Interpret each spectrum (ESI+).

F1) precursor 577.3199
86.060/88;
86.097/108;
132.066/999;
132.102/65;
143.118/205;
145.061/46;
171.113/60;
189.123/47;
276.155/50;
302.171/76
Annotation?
Low-mass fragments fit 171.113 C8H15N2O2+, 143.118 C7H15N2O+, 132.102 C6H14NO2+, 132.066 C5H10NO3+, 86.097 C5H12N+, 86.060 C4H8NO+. Ranked ion formulas (unconfirmed): C24H45N6O10+ (score 0.29, explains 100%). It comes off at 50 s.

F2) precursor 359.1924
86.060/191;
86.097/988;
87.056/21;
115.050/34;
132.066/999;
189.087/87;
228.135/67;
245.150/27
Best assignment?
Ion formula probably C15H27N4O6+. Possibly formed in the source. It comes off at 58 s.
Peak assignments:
86.060 = C4H8NO+
86.097 = C5H12N+
132.066 = C5H10NO3+
189.087 = C7H13N2O4+
228.135 = C10H18N3O3+

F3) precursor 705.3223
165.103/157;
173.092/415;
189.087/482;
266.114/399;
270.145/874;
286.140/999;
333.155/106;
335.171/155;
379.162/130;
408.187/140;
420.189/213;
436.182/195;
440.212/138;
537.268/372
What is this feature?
Likely formula C31H44N8O11 ([M+H]+, ion C31H45N8O11+). It comes off at 98 s.
Peak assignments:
165.103 = C9H13N2O+
173.092 = C7H13N2O3+
189.087 = C7H13N2O4+
266.114 = C12H16N3O4+
270.145 = C12H20N3O4+
286.140 = C12H20N3O5+

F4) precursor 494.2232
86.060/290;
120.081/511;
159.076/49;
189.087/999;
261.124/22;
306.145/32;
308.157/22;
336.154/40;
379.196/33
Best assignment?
Likely formula C20H33N5O8 ([M+Na]+, ion C20H33N5NaO8+). This ion alone may not settle the call. It comes off at 97 s.
Peak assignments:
86.060 = C4H8NO+
120.081 = C8H10N+
159.076 = C6H11N2O3+
189.087 = C7H13N2O4+
336.154 = C14H23N3NaO5+

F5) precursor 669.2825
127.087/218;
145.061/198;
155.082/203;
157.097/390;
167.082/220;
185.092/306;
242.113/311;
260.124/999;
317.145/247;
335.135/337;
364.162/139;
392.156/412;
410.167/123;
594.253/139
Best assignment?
Low-mass fragments fit 167.082 C8H11N2O2+, 157.097 C7H13N2O2+, 155.082 C7H11N2O2+, 145.061 C5H9N2O3+, 127.087 C6H11N2O+. It comes off at 56 s.

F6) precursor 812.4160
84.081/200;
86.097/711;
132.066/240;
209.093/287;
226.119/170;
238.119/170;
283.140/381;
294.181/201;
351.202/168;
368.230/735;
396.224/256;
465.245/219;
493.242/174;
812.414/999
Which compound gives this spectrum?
Low-mass fragments fit 132.066 C5H10NO3+, 86.097 C5H12N+, 84.081 C5H10N+. Possible markers: 86.097 (leucine or isoleucine immonium), 84.081 (lysine or pipecolate immonium). It comes off at 129 s.

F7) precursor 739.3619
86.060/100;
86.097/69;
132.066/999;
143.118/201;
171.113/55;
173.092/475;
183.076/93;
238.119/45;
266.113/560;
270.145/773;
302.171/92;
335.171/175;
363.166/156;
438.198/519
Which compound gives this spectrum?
Low-mass fragments fit 173.092 C7H13N2O3+, 171.113 C8H15N2O2+, 143.118 C7H15N2O+, 132.066 C5H10NO3+, 86.097 C5H12N+, 86.060 C4H8NO+. Ranked ion formulas (unconfirmed): C31H55N4O16+ (score 0.12, explains 98%). It comes off at 50 s.

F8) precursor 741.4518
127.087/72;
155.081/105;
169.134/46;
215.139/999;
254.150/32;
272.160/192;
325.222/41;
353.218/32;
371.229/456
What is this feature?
Ion formula probably C34H61N8O10+. This ion alone may not settle the call. It comes off at 97 s.
Peak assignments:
127.087 = C6H11N2O+
155.081 = C7H11N2O2+
169.134 = C9H17N2O+
215.139 = C10H19N2O3+
272.160 = C12H22N3O4+
325.222 = C15H33O7+

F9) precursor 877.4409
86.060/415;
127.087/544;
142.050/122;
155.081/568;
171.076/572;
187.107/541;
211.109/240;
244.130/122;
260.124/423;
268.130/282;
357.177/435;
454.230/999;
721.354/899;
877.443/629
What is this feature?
Ion formula probably C39H61N10O13+. It comes off at 107 s.
Peak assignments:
86.060 = C4H8NO+
127.087 = C6H11N2O+
142.050 = C6H8NO3+
155.081 = C7H11N2O2+
171.076 = C7H11N2O3+
187.107 = C8H15N2O3+
211.109 = C10H15N2O3+
260.124 = C10H18N3O5+
877.443 = C39H61N10O13+ precursor

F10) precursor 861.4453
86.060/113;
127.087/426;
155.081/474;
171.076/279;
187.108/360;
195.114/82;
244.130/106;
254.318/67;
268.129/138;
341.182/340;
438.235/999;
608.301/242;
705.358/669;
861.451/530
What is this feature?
Low-mass fragments fit 171.076 C7H11N2O3+, 155.081 C7H11N2O2+, 127.087 C6H11N2O+, 86.060 C4H8NO+. It comes off at 114 s.

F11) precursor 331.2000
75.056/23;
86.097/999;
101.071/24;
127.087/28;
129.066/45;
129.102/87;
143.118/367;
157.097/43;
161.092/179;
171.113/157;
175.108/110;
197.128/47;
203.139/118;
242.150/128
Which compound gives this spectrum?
Ion formula probably C14H27N4O5+. It comes off at 52 s.
Peak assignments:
86.097 = C5H12N+
129.066 = C5H9N2O2+
129.102 = C6H13N2O+
143.118 = C7H15N2O+
157.097 = C7H13N2O2+
161.092 = C6H13N2O3+
171.113 = C8H15N2O2+
175.108 = C7H15N2O3+
197.128 = C10H17N2O2+
203.139 = C9H19N2O3+
242.150 = C11H20N3O3+ loss of C3H7NO2

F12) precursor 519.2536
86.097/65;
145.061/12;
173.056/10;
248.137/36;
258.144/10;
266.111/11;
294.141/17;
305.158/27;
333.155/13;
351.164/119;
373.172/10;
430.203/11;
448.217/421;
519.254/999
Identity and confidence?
Likely formula C22H36N6O7 ([M+Na]+, ion C22H36N6NaO7+). A better scan would help confirm this. It comes off at 82 s.
Structure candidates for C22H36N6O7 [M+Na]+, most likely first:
CC(NC(=O)C1CCCN1C(=O)CNC(=O)C(NC(=O)C1CCCN1C(=O)CN)C(C)C)C(=O)O: 0.31
not listed: 0.69
Peak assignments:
86.097 = C5H12N+
248.137 = C11H19N3NaO2+
351.164 = C14H24N4NaO5+
448.217 = C19H31N5NaO6+ loss of C3H5NO
519.254 = C22H36N6NaO7+ precursor

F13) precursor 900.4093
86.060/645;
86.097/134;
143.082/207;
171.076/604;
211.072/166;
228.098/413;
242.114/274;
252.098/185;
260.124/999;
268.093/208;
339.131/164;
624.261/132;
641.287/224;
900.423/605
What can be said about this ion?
Low-mass fragments fit 171.076 C7H11N2O3+, 143.082 C6H11N2O2+, 86.097 C5H12N+, 86.060 C4H8NO+. It comes off at 105 s.

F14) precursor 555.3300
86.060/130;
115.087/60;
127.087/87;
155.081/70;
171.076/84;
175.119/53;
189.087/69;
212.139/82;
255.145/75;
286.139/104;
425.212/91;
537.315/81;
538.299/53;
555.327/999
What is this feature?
Low-mass fragments fit 171.076 C7H11N2O3+, 155.081 C7H11N2O2+, 127.087 C6H11N2O+, 115.087 C5H11N2O+, 86.060 C4H8NO+. It comes off at 38 s.

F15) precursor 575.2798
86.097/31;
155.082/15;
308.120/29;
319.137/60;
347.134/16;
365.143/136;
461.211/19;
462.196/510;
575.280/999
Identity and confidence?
Ion formula probably C25H40N6NaO8+. It comes off at 110 s.
Peak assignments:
86.097 = C5H12N+
308.120 = C9H18N5O7+
365.143 = C14H22N4NaO6+
462.196 = C19H29N5NaO7+
575.280 = C25H40N6NaO8+ precursor

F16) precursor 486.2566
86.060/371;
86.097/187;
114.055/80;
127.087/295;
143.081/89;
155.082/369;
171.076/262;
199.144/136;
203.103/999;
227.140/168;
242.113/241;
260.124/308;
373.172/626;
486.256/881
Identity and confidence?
Likely formula C21H35N5O8 ([M+H]+, ion C21H36N5O8+). It comes off at 61 s.
Peak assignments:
86.060 = C4H8NO+
86.097 = C5H12N+
114.055 = C5H8NO2+
127.087 = C6H11N2O+
143.081 = C6H11N2O2+
155.082 = C7H11N2O2+
171.076 = C7H11N2O3+
199.144 = C10H19N2O2+
203.103 = C8H15N2O4+
227.140 = C11H19N2O3+
242.113 = C10H16N3O4+
260.124 = C10H18N3O5+
373.172 = C15H25N4O7+
486.256 = C21H36N5O8+ precursor

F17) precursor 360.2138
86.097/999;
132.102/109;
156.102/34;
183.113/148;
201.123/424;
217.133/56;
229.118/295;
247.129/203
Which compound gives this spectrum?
Tentatively Leu-Asp-Ile, CCC(C)C(NC(=O)C(CC(=O)O)NC(=O)C(N)CC(C)C)C(=O)O or a related isomer (C16H29N3O6, [M+H]+). It comes off at 135 s.
Structure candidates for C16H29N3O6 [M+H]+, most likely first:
Ile-Asp-Ile, CCC(C)C(N)C(=O)NC(CC(=O)O)C(=O)NC(C(=O)O)C(C)CC: 0.13
Leu-Asp-Ile, CCC(C)C(NC(=O)C(CC(=O)O)NC(=O)C(N)CC(C)C)C(=O)O: 0.08
Ile-Asp-Leu, CCC(C)C(N)C(=O)NC(CC(=O)O)C(=O)NC(CC(C)C)C(=O)O: 0.06
Leu-Asp-Leu, CC(C)CC(N)C(=O)NC(CC(=O)O)C(=O)NC(CC(C)C)C(=O)O: 0.06
not listed: 0.67
Peak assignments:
86.097 = C5H12N+
132.102 = C6H14NO2+
183.113 = C9H15N2O2+
201.123 = C9H17N2O3+
217.133 = C13H17N2O+
229.118 = C10H17N2O4+
247.129 = C10H19N2O5+

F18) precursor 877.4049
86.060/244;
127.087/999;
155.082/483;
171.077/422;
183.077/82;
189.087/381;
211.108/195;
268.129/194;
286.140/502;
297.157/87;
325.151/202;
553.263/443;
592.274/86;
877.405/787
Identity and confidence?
Tentatively NCC(=O)N1CCCC1C(=O)N1CC(O)CC1C(=O)NCC(=O)N1CCCC1C(=O)N1CC(O)CC1C(=O)NCC(=O)N1CCCC1C(=O)N1CC(O)CC1C(=O)NCC(=O)O or a related isomer (C38H56N10O14, [M+H]+). Class: Polypeptides. It comes off at 79 s.
Structure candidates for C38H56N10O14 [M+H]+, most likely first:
NCC(=O)N1CCCC1C(=O)N1CC(O)CC1C(=O)NCC(=O)N1CCCC1C(=O)N1CC(O)CC1C(=O)NCC(=O)N1CCCC1C(=O)N1CC(O)CC1C(=O)NCC(=O)O: 0.38
NCC(=O)N1CC(O)CC1C(=O)N1CCCC1C(=O)NCC(=O)N1CC(O)CC1C(=O)N1CCCC1C(=O)NCC(=O)N1CC(O)CC1C(=O)N1CCCC1C(=O)NCC(=O)O: 0.12
not listed: 0.50
Peak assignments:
86.060 = C4H8NO+
127.087 = C6H11N2O+
155.082 = C7H11N2O2+
171.077 = C7H11N2O3+
183.077 = C8H11N2O3+
211.108 = C10H15N2O3+
268.129 = C12H18N3O4+
286.140 = C12H20N3O5+
877.405 = C38H57N10O14+ precursor

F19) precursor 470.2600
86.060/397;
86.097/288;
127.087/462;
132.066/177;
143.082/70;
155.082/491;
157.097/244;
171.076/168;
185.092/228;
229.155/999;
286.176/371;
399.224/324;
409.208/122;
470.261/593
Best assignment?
Ion formula probably C20H40NO11+. This spectrum alone may not be enough to confirm it. Some main peaks are unassigned, so the spectrum may be mixed. It comes off at 107 s.

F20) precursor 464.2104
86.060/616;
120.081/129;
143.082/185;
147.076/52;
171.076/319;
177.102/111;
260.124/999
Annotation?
Low-mass fragments fit 171.076 C7H11N2O3+, 147.076 C5H11N2O3+, 143.082 C6H11N2O2+, 120.081 C8H10N+, 86.060 C4H8NO+. It comes off at 107 s.

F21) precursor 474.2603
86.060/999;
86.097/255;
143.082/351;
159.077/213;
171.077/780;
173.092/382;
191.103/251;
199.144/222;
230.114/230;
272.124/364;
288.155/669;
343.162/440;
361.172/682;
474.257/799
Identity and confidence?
Low-mass fragments fit 173.092 C7H13N2O3+, 171.077 C7H11N2O3+, 159.077 C6H11N2O3+, 143.082 C6H11N2O2+, 86.097 C5H12N+, 86.060 C4H8NO+. Possible markers: 86.097 (leucine or isoleucine immonium). It comes off at 45 s.

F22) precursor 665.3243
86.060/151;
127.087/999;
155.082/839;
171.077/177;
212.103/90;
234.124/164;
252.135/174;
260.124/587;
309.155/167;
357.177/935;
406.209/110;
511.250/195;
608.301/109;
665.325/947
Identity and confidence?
Ranked ion formulas (unconfirmed): C28H49N4O14+ (score 0.56, explains 100%). The first would be C28H48N4O14 as [M+H]+. Under C28H49N4O14+: peaks explained: 608.301 C26H46N3O13+, 511.250 C21H39N2O12+, 260.124 C10H18N3O5+, 252.135 C12H18N3O3+, 234.124 C12H16N3O2+, 212.103 C9H14N3O3+, 171.077 C7H11N2O3+, 155.082 C7H11N2O2+, 127.087 C6H11N2O+, 86.060 C4H8NO+. It comes off at 88 s.

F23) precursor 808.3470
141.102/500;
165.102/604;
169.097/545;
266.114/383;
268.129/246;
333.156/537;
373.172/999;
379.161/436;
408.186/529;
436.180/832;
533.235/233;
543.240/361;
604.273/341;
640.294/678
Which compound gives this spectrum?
Low-mass fragments fit 169.097 C8H13N2O2+, 165.102 C9H13N2O+, 141.102 C7H13N2O+. It comes off at 98 s.

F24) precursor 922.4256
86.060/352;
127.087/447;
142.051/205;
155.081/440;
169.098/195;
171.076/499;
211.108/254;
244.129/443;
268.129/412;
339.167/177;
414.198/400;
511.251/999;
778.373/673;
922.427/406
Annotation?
Likely formula C39H59N11O15 ([M+H]+, ion C39H60N11O15+). It comes off at 90 s.
Structure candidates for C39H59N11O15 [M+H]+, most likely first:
CC(NC(=O)C1CCCN1C(=O)CNC(=O)C1CC(O)CN1C(=O)C1CCCN1C(=O)CNC(=O)C1CC(O)CN1C(=O)C1CCCN1C(=O)CNC(=O)C(N)CO)C(=O)NCC(=O)O (in silico): 0.10
not listed: 0.90
Peak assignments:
86.060 = C4H8NO+
127.087 = C6H11N2O+
142.051 = C6H8NO3+
155.081 = C7H11N2O2+
171.076 = C7H11N2O3+
211.108 = C10H15N2O3+
244.129 = C10H18N3O4+
268.129 = C12H18N3O4+
922.427 = C39H60N11O15+ precursor

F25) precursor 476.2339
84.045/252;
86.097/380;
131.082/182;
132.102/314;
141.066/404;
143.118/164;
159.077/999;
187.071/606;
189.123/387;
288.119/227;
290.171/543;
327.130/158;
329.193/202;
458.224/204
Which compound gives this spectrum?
Neutral losses: H2O to 458.224. Low-mass fragments fit 159.077 C6H11N2O3+, 143.118 C7H15N2O+, 141.066 C6H9N2O2+, 132.102 C6H14NO2+, 131.082 C5H11N2O2+, 86.097 C5H12N+, 84.045 C4H6NO+. Possible markers: 86.097 (leucine or isoleucine immonium), 84.045 (glutamate or glutamine fragment). It comes off at 92 s.

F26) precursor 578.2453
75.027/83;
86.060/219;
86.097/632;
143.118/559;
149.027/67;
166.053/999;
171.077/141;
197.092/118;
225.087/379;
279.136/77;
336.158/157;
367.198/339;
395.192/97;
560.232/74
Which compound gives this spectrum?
Low-mass fragments fit 171.077 C7H11N2O3+, 143.118 C7H15N2O+, 86.097 C5H12N+, 86.060 C4H8NO+. Possible markers: 86.097 (leucine or isoleucine immonium). It comes off at 61 s.

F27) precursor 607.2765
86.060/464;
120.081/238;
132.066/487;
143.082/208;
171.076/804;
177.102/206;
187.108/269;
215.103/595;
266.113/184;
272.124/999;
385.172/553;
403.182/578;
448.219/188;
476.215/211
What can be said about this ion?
Low-mass fragments fit 171.076 C7H11N2O3+, 143.082 C6H11N2O2+, 132.066 C5H10NO3+, 120.081 C8H10N+, 86.060 C4H8NO+. Possible markers: 120.081 (phenylalanine immonium). Ranked ion formulas (unconfirmed): C32H39N4O8+ (score 0.30, explains 100%). It comes off at 105 s.

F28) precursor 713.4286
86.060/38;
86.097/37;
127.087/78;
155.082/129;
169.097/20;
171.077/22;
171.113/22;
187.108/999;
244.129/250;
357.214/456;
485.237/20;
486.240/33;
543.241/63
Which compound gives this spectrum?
Low-mass fragments fit 155.082 C7H11N2O2+, 127.087 C6H11N2O+. Ranked ion formulas (unconfirmed): C30H61N6O13+ (score 0.36, explains 92%). It comes off at 73 s.

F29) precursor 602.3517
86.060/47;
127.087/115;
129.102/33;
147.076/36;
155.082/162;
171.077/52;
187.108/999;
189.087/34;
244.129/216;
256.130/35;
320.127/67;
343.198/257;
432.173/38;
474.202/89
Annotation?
Low-mass fragments fit 155.082 C7H11N2O2+, 127.087 C6H11N2O+. It comes off at 36 s.

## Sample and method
Organism or sample type: Pseudomonas sp. 1606
Instrument: Q Exactive
Preparation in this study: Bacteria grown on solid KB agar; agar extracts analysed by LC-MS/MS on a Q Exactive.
Time: 48 h
Title: Pseud Bac interaction
